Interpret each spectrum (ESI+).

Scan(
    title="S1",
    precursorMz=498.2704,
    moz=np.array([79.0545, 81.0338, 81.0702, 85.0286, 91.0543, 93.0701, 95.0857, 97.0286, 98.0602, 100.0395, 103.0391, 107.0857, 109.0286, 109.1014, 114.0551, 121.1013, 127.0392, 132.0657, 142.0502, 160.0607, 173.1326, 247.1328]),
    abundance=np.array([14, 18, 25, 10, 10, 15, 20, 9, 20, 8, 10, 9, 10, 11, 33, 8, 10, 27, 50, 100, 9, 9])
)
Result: Tentative composition C25H40NO9+. Eluted at 661 s.
Peak assignments: 79.0545: C6H7+; 81.0338: C5H5O+; 81.0702: C6H9+; 85.0286: C4H5O2+; 91.0543: C7H7+; 93.0701: C7H9+; 95.0857: C7H11+; 97.0286: C5H5O2+; 98.0602: C5H8NO+; 100.0395: C4H6NO2+; 103.0391: C4H7O3+; 107.0857: C8H11+; 109.0286: C6H5O2+; 109.1014: C8H13+; 114.0551: C5H8NO2+; 121.1013: C9H13+; 127.0392: C6H7O3+; 132.0657: C5H10NO3+; 142.0502: C6H8NO3+; 160.0607: C6H10NO4+; 173.1326: C13H17+; 247.1328: C15H19O3+

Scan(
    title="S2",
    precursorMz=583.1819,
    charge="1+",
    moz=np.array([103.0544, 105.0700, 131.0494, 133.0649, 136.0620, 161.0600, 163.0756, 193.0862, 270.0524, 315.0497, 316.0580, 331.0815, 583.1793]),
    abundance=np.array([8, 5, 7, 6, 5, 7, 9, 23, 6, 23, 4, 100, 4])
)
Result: Ranked ion formulas (unconfirmed): C30H31O12+ 0.76. The first would be C30H30O12 as [M+H]+. If C30H31O12+: fragments: 331.0815 C17H15O7+, 315.0497 C16H11O7+, 193.0862 C11H13O3+, 163.0756 C10H11O2+, 161.0600 C10H9O2+, 133.0649 C9H9O+, 131.0494 C9H7O+, 105.0700 C8H9+, 103.0544 C8H7+. Eluted at 651 s.

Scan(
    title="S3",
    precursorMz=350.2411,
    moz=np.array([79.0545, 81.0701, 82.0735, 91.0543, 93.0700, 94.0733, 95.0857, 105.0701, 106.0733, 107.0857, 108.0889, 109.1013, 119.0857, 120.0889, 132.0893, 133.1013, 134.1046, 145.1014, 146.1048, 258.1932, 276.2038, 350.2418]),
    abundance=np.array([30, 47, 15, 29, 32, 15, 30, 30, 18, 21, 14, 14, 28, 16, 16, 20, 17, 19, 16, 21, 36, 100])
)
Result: A weak lead: MG 18:4;O, C21H34O5, [M+H-H2O]+. The selected precursor is its M+1 isotope peak. Eluted at 638 s.

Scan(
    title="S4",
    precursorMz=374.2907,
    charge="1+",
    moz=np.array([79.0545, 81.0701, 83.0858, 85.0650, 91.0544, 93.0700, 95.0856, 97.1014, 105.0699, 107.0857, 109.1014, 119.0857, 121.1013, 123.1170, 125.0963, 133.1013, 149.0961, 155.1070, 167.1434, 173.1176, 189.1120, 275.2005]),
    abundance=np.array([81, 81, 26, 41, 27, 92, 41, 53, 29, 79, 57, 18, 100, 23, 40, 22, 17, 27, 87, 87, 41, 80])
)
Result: Likely formula C20H36O5 ([M+NH4]+, ion C20H40NO5+). Eluted at 642 s.
Peak assignments: 79.0545: C6H7+; 81.0701: C6H9+; 83.0858: C6H11+; 85.0650: C5H9O+; 91.0544: C7H7+; 93.0700: C7H9+; 95.0856: C7H11+; 97.1014: C7H13+; 105.0699: C8H9+; 107.0857: C8H11+; 109.1014: C8H13+; 119.0857: C9H11+; 121.1013: C9H13+; 123.1170: C9H15+; 125.0963: C8H13O+; 133.1013: C10H13+; 149.0961: C10H13O+; 155.1070: C9H15O2+; 167.1434: C11H19O+; 173.1176: C9H17O3+; 189.1120: C9H17O4+; 275.2005: C18H27O2+

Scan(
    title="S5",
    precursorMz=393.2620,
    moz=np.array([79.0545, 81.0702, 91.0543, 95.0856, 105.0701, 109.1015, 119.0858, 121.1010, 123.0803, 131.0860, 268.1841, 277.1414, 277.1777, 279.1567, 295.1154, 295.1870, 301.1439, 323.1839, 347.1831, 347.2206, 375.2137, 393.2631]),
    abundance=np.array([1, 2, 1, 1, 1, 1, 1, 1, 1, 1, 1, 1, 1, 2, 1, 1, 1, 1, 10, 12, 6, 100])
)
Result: Tentative composition C21H38NaO5+. This ion alone may not settle the call. Eluted at 662 s.
Peak assignments: 79.0545: C6H7+; 81.0702: C6H9+; 91.0543: C7H7+; 95.0856: C7H11+; 105.0701: C8H9+; 109.1015: C8H13+; 119.0858: C9H11+; 121.1010: C9H13+; 123.0803: C8H11O+; 131.0860: C10H11+; 277.1414: C14H22NaO4+; 277.1777: C15H26NaO3+; 279.1567: C14H24NaO4+; 323.1839: C16H28NaO5+; 347.2206: C19H32NaO4+; 393.2631: precursor

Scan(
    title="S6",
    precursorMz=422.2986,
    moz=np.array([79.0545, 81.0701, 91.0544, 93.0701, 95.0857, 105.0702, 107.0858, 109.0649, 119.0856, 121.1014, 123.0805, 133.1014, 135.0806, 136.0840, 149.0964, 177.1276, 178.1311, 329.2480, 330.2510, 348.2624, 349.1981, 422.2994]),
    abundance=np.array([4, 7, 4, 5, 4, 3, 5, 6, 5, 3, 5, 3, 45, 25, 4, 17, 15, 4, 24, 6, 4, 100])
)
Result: Tentative composition C25H41O5+. The selected precursor is its M+1 isotope peak. Eluted at 655 s.

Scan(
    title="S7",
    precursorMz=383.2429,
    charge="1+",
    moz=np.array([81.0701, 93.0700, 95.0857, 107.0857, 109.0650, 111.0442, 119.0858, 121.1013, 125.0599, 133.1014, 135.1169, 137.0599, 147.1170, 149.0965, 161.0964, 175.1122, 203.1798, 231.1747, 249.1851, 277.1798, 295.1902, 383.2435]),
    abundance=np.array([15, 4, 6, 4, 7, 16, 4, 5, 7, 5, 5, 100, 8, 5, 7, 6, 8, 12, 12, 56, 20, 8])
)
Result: Likely formula C21H34O6 ([M+H]+, ion C21H35O6+). Eluted at 653 s.
Peak assignments: 81.0701: C6H9+; 93.0700: C7H9+; 95.0857: C7H11+; 107.0857: C8H11+; 109.0650: C7H9O+; 111.0442: C6H7O2+; 119.0858: C9H11+; 121.1013: C9H13+; 125.0599: C7H9O2+; 133.1014: C10H13+; 135.1169: C10H15+; 137.0599: C8H9O2+; 147.1170: C11H15+; 149.0965: C10H13O+; 161.0964: C11H13O+; 175.1122: C12H15O+; 203.1798: C15H23+; 231.1747: C16H23O+; 249.1851: C16H25O2+; 277.1798: C17H25O3+; 295.1902: C17H27O4+; 383.2435: precursor

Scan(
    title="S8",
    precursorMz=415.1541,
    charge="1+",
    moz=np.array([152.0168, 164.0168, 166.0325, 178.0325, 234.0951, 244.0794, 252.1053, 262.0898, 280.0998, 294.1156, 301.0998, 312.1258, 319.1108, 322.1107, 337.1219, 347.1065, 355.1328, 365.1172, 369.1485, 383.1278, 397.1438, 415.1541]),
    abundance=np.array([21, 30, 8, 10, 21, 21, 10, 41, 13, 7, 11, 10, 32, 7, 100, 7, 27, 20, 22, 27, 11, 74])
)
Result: Ranked ion formulas (unconfirmed): C18H27N2O7S+ 0.68. The first would be C18H26N2O7S as [M+H]+. If C18H27N2O7S+: peaks explained: 397.1438 C18H25N2O6S+, 383.1278 C17H23N2O6S+, 369.1485 C17H25N2O5S+, 365.1172 C17H21N2O5S+, 355.1328 C16H23N2O5S+, 347.1065 C17H19N2O4S+, 337.1219 C16H21N2O4S+, 322.1107 C16H20NO4S+, 319.1108 C16H19N2O3S+, 312.1258 C15H22NO4S+, 301.0998 C16H17N2O2S+, 294.1156 C15H20NO3S+, 280.0998 C14H18NO3S+, 262.0898 C14H16NO2S+, 252.1053 C13H18NO2S+, 234.0951 C13H16NOS+, 178.0325 C9H8NOS+, 166.0325 C8H8NOS+, 164.0168 C8H6NOS+, 152.0168 C7H6NOS+. Neutral losses: H2O to 397.1438, CH4O to 383.1278, CH2O2 to 369.1485, C2H4O2 to 355.1328. Eluted at 661 s.

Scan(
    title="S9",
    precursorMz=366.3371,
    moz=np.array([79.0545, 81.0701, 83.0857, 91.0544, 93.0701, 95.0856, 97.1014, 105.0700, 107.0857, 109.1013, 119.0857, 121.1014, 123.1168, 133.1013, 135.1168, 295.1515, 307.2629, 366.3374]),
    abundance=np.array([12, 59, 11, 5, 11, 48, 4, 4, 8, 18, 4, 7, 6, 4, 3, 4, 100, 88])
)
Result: A weak lead: FA 18:2 ester of choline, C23H44NO2, [M]+. Eluted at 641 s.
Peak assignments: 79.0545: C6H7+; 81.0701: C6H9+; 83.0857: C6H11+; 91.0544: C7H7+; 93.0701: C7H9+; 95.0856: C7H11+; 97.1014: C7H13+; 105.0700: C8H9+; 107.0857: C8H11+; 109.1013: C8H13+; 119.0857: C9H11+; 121.1014: C9H13+; 123.1168: C9H15+; 307.2629: C20H35O2+; 366.3374: precursor

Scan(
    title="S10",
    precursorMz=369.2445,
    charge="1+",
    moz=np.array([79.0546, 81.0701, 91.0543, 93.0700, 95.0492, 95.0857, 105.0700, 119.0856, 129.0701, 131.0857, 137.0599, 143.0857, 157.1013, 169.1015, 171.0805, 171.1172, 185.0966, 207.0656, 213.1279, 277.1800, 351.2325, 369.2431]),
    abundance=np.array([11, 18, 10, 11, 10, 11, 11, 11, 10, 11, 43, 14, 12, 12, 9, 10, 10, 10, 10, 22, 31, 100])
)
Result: Tentative composition C24H33O3+. Eluted at 661 s.
Peak assignments: 79.0546: C6H7+; 81.0701: C6H9+; 91.0543: C7H7+; 93.0700: C7H9+; 95.0492: C6H7O+; 95.0857: C7H11+; 105.0700: C8H9+; 119.0856: C9H11+; 129.0701: C10H9+; 131.0857: C10H11+; 137.0599: C8H9O2+; 143.0857: C11H11+; 157.1013: C12H13+; 169.1015: C13H13+; 171.0805: C12H11O+; 171.1172: C13H15+; 185.0966: C13H13O+; 213.1279: C15H17O+; 277.1800: C17H25O3+; 351.2325: C24H31O2+; 369.2431: precursor

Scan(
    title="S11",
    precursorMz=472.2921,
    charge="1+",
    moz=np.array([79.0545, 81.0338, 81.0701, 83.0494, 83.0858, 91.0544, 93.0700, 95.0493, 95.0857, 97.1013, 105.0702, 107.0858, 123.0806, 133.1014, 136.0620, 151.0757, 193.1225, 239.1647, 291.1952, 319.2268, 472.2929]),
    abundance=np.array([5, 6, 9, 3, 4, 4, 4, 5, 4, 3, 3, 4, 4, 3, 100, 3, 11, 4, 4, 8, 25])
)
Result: Likely formula C25H37N5O4 ([M+H]+, ion C25H38N5O4+). Eluted at 655 s.
Peak assignments: 79.0545: C6H7+; 81.0338: C5H5O+; 81.0701: C6H9+; 93.0700: C7H9+; 95.0493: C6H7O+; 107.0858: C8H11+; 136.0620: C5H6N5+; 193.1225: C12H17O2+; 239.1647: C14H23O3+; 319.2268: C20H31O3+; 472.2929: precursor

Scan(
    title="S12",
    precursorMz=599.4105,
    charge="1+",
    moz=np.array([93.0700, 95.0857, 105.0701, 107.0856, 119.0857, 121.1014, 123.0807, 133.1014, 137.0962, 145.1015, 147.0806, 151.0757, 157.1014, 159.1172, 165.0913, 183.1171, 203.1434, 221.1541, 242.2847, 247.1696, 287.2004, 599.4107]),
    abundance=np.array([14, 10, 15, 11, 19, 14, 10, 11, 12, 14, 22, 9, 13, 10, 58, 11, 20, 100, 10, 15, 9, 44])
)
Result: Tentative composition C40H55O4+. Eluted at 648 s.
Peak assignments: 93.0700: C7H9+; 95.0857: C7H11+; 105.0701: C8H9+; 107.0856: C8H11+; 119.0857: C9H11+; 121.1014: C9H13+; 123.0807: C8H11O+; 133.1014: C10H13+; 137.0962: C9H13O+; 145.1015: C11H13+; 147.0806: C10H11O+; 151.0757: C9H11O2+; 157.1014: C12H13+; 159.1172: C12H15+; 165.0913: C10H13O2+; 183.1171: C14H15+; 203.1434: C14H19O+; 221.1541: C14H21O2+; 247.1696: C16H23O2+; 287.2004: C19H27O2+; 599.4107: precursor

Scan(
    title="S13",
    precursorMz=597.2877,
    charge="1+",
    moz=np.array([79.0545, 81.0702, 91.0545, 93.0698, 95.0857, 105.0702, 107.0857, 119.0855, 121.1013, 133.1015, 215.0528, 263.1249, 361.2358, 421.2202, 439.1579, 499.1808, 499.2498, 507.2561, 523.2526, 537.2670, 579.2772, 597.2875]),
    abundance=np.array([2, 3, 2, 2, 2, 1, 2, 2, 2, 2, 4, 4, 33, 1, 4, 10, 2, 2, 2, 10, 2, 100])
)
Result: Likely formula C28H46O12 ([M+Na]+, ion C28H46NaO12+). Eluted at 647 s.
Peak assignments: 79.0545: C6H7+; 81.0702: C6H9+; 91.0545: C7H7+; 93.0698: C7H9+; 95.0857: C7H11+; 105.0702: C8H9+; 107.0857: C8H11+; 119.0855: C9H11+; 121.1013: C9H13+; 133.1015: C10H13+; 215.0528: C7H12NaO6+; 263.1249: C13H20NaO4+; 361.2358: C20H34NaO4+; 421.2202: C21H34NaO7+; 439.1579: C19H28NaO10+; 499.1808: C21H32NaO12+; 499.2498: C23H40NaO10+; 507.2561: C25H40NaO9+; 537.2670: C26H42NaO10+; 579.2772: C28H44NaO11+; 597.2875: precursor

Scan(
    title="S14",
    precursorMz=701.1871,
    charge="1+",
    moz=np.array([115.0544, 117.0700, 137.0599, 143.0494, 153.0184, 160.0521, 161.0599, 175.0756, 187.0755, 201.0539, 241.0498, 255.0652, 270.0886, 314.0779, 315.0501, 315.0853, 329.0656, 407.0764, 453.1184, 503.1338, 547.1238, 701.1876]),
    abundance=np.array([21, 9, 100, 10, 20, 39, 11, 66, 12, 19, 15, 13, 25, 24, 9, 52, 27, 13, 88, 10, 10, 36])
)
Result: Likely formula C37H32O14 ([M+H]+, ion C37H33O14+). Eluted at 632 s.
Peak assignments: 115.0544: C9H7+; 117.0700: C9H9+; 137.0599: C8H9O2+; 143.0494: C10H7O+; 153.0184: C7H5O4+; 160.0521: C10H8O2+•; 161.0599: C10H9O2+; 175.0756: C11H11O2+; 187.0755: C12H11O2+; 241.0498: C14H9O4+; 255.0652: C15H11O4+; 270.0886: C16H14O4+•; 314.0779: C17H14O6+•; 315.0501: C16H11O7+; 329.0656: C17H13O7+; 407.0764: C22H15O8+; 453.1184: C24H21O9+; 503.1338: C28H23O9+; 547.1238: C29H23O11+; 701.1876: precursor

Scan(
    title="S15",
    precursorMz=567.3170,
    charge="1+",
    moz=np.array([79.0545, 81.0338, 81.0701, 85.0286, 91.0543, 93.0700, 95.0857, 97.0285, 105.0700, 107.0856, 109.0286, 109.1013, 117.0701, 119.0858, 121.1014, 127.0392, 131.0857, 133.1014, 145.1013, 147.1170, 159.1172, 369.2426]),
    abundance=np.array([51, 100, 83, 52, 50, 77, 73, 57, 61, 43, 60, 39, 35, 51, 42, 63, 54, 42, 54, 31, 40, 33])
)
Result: Likely formula C30H46O10 ([M+H]+, ion C30H47O10+). Eluted at 661 s.
Peak assignments: 79.0545: C6H7+; 81.0338: C5H5O+; 81.0701: C6H9+; 85.0286: C4H5O2+; 91.0543: C7H7+; 93.0700: C7H9+; 95.0857: C7H11+; 97.0285: C5H5O2+; 105.0700: C8H9+; 107.0856: C8H11+; 109.0286: C6H5O2+; 109.1013: C8H13+; 117.0701: C9H9+; 119.0858: C9H11+; 121.1014: C9H13+; 127.0392: C6H7O3+; 131.0857: C10H11+; 133.1014: C10H13+; 145.1013: C11H13+; 147.1170: C11H15+; 159.1172: C12H15+; 369.2426: C24H33O3+

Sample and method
Species named by the depositors: Solanum lycopersicum
Instrument: Q Exactive
Extract: methanol-water (1:1)
Method: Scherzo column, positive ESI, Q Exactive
Material: soil
Title: Tomato Endophyte Positive Mode
Keywords: Tomato, Endophyte
